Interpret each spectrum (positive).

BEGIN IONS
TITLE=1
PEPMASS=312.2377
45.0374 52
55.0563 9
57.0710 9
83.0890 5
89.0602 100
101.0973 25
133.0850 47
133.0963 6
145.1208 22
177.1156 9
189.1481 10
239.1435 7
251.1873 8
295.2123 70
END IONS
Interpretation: C14H34NO6+; most likely C14H30O6 as [M+NH4]+. No structure assigned. Class: Organooxygen compounds. This scan alone may not settle the call. Retention 3.9 min.
Candidates for C14H30O6 [M+NH4]+, with the chance of each: 2-[2-[2-[2-(2-butoxyethoxy)ethoxy]ethoxy]ethoxy]ethanol, CCCCOCCOCCOCCOCCOCCO: 0.37; none of these: 0.63
Peaks: 295.2123: C14H31O6+ (loss of NH3); 251.1873: C12H27O5+ (loss of C2H7NO); 101.0973: C6H13O+; 89.0602: C4H9O2+; 57.0710: C4H9+

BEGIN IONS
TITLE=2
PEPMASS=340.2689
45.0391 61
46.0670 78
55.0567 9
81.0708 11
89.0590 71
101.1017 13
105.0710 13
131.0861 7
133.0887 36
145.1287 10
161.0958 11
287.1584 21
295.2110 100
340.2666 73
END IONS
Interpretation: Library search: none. No formula scored well. Precursor loses C2H7N to 295.2110. Low-mass fragments fit 131.0861 C10H11+, 105.0710 C8H9+, 89.0590 C4H9O2+, 81.0708 C6H9+. Retention 3.9 min.

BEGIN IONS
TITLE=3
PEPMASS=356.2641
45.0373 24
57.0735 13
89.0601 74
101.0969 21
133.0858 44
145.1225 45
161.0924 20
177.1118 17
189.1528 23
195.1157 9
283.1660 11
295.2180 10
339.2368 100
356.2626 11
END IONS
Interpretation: [M+NH4]+ of C16H34O7; best candidate, uncertain: CCCCOCCOCCOCCOCCOCCOCCO. Class: Organooxygen compounds. Retention 3.9 min.
Candidates for C16H34O7 [M+NH4]+, with the chance of each: CCCCOCCOCCOCCOCCOCCOCCO: 0.66; CC(C)COCCOCCOCCOCCOCCOCCO: 0.03; none of these: 0.31
Peaks: 356.2626: precursor; 339.2368: C16H35O7+ (loss of NH3); 177.1118: C8H17O4+; 145.1225: C8H17O2+; 133.0858: C6H13O3+; 101.0969: C6H13O+; 89.0601: C4H9O2+

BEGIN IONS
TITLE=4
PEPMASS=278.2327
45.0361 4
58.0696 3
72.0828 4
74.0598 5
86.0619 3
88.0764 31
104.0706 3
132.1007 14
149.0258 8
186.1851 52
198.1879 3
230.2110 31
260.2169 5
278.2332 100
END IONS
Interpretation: C14H32NO4+; most likely C14H31NO4 as [M+H]+. No structure assigned. Class: Organonitrogen compounds. Retention 3.9 min.
Candidates for C14H31NO4 [M+H]+, with the chance of each: CCCCCCCC[N+]([O-])(CCO)CCOCCO (in silico): 0.18; 3-[2,3-dihydroxypropyl(octyl)amino]propane-1,2-diol, CCCCCCCCN(CC(O)CO)CC(O)CO: 0.04; none of these: 0.78
Peaks: 278.2332: precursor; 230.2110: C13H28NO2+ (loss of CH4O2); 186.1851: C11H24NO+ (loss of C3H8O3); 104.0706: C4H10NO2+; 88.0764: C4H10NO+; 74.0598: C3H8NO+

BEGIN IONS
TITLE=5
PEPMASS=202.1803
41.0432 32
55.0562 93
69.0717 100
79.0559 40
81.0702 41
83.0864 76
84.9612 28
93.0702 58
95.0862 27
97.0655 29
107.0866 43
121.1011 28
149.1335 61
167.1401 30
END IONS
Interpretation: C11H24NO2+; most likely C11H23NO2 as [M+H]+. No structure assigned. Retention 4.0 min.

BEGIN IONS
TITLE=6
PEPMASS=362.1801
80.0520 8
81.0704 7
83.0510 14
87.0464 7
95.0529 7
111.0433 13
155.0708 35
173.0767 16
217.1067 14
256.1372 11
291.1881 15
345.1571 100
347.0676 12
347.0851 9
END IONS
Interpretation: C16H28NO8+; most likely C16H24O8 as [M+NH4]+. No structure assigned. This scan alone may not settle the call. Retention 4.0 min.
Candidates for C16H24O8 [M+NH4]+, with the chance of each: 1,4,11,14-tetraoxacycloicosane-5,10,15,20-tetrone, O=C1CCCCC(=O)OCCOC(=O)CCCCC(=O)OCCO1: 0.48; 1,6,11,16-tetraoxacycloicosane-2,5,12,15-tetrone, O=C1CCC(=O)OCCCCOC(=O)CCC(=O)OCCCCO1: 0.03; none of these: 0.49
Peaks: 345.1571: C16H25O8+ (loss of NH3); 217.1067: C10H17O5+; 155.0708: C8H11O3+; 111.0433: C6H7O2+; 81.0704: C6H9+

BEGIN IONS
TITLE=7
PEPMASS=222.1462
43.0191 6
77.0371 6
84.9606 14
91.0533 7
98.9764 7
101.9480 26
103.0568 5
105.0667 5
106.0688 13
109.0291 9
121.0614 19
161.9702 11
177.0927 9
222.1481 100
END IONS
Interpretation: Ion formula C11H21NNaO2+; adduct and structure open. This ion alone may not settle the call. Retention 4.1 min.

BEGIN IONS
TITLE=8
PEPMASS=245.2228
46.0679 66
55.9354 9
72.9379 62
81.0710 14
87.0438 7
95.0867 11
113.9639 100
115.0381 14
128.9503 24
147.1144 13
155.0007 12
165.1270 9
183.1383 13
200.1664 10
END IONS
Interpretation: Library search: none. No formula scored well. Precursor loses C2H7N to 200.1664. Low-mass fragments fit 87.0438 C4H7O2+. Retention 4.1 min.

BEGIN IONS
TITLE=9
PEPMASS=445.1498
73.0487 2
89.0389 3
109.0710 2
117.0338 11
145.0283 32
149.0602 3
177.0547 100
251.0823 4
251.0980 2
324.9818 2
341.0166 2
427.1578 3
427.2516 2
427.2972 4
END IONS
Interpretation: [M+H]+ of C23H24O9; best candidate, uncertain: Diferuloyl glycerol, COc1cc(C=CC(=O)OCC(O)COC(=O)C=Cc2ccc(O)c(OC)c2)ccc1O. Class: Cinnamic acids and derivatives. Retention 4.1 min.
Candidates for C23H24O9 [M+H]+, with the chance of each: Diferuloyl glycerol, COc1cc(C=CC(=O)OCC(O)COC(=O)C=Cc2ccc(O)c(OC)c2)ccc1O: 0.59; 1,2-diferuloyl-glycerol, COc1cc(C=CC(=O)OCC(CO)OC(=O)C=Cc2ccc(O)c(OC)c2)ccc1O: 0.26; none of these: 0.15
Peaks: 177.0547: C10H9O3+; 145.0283: C9H5O2+; 117.0338: C8H5O+

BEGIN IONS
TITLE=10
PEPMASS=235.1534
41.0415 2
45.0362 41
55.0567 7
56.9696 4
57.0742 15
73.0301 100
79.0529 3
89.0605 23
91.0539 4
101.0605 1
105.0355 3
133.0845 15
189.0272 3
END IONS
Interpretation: Ion formula C11H23O5+; adduct and structure open. This ion alone may not settle the call. Some main peaks are unassigned, so the spectrum may be mixed. Retention 4.2 min.

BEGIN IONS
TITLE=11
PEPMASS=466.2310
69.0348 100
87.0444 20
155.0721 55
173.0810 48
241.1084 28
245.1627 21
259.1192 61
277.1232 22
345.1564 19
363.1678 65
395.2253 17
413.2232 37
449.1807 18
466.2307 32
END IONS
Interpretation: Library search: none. No formula scored well. Low-mass fragments fit 87.0444 C4H7O2+. Retention 4.2 min.

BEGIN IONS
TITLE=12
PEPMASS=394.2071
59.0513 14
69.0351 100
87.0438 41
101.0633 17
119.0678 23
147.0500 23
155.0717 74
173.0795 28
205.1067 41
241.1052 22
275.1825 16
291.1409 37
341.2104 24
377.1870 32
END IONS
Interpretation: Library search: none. No formula scored well. Low-mass fragments fit 87.0438 C4H7O2+. Retention 4.3 min.

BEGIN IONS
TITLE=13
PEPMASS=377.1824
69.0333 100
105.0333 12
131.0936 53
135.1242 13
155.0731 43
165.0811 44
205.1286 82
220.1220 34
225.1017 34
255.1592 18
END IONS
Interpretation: Best ion formula, uncertain: C17H29O9+. This scan alone may not settle the call. Retention 4.3 min.

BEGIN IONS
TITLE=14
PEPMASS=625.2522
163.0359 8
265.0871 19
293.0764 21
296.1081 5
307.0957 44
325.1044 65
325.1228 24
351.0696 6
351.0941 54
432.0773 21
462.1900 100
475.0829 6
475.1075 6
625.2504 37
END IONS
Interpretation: Likely Grossamide or its isomer, COc1cc(C2Oc3c(OC)cc(C=CC(=O)NCCc4ccc(O)cc4)cc3C2C(=O)NCCc2ccc(O)cc2)ccc1O or a close isomer (C36H36N2O8, [M+H]+). Class: 2-arylbenzofuran flavonoids. Retention 4.3 min.
Candidates for C36H36N2O8 [M+H]+, with the chance of each: Grossamide or its isomer, COc1cc(C2Oc3c(OC)cc(C=CC(=O)NCCc4ccc(O)cc4)cc3C2C(=O)NCCc2ccc(O)cc2)ccc1O: 0.48; COc1cc(C=C(Oc2ccc(C=CC(=O)NCCc3ccc(O)cc3)cc2OC)C(=O)NCCc2ccc(O)cc2)ccc1O: 0.03; none of these: 0.49
Peaks: 625.2504: precursor; 462.1900: C27H28NO6+; 351.0941: C16H17NO8+•; 325.1228: C23H17O2+; 325.1044: C14H17N2O7+; 307.0957: C19H15O4+; 296.1081: C21H14NO+; 293.0764: C13H13N2O6+; 265.0871: C17H13O3+; 163.0359: C4H7N2O5+

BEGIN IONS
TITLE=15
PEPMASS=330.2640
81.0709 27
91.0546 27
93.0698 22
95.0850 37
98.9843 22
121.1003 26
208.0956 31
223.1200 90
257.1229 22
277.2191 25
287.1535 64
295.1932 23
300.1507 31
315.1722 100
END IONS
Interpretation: Best ion formula, uncertain: C18H36NO4+. Retention 4.3 min.

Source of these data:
Source given for the study: unidentified soil organisms
MS platform: TripleTOF 5600
Material: soil
Method: positive mode, TripleTOF 5600
Title: Nitrogen deposition soil samples
